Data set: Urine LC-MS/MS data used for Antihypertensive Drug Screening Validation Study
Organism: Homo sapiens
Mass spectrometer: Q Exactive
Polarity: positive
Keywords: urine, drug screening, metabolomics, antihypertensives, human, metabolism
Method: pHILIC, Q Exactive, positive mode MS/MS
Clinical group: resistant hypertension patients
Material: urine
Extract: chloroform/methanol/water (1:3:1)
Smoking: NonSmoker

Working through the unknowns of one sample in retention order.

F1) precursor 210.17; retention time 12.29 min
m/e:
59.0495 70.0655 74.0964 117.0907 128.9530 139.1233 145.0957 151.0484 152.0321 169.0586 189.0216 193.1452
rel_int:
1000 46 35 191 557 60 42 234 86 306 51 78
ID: Fragments with one fitting formula: 139.1233 C8H15N2+. No confident formula. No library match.

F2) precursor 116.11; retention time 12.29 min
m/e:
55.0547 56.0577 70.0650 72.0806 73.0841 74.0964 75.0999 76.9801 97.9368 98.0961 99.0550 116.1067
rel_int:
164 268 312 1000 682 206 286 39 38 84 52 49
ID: No confident formula. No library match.

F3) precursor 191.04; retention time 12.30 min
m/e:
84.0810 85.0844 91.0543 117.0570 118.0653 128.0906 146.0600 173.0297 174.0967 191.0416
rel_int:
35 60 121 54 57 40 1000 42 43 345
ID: Fragments with one fitting formula: 118.0653 C8H8N+. No confident formula. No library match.
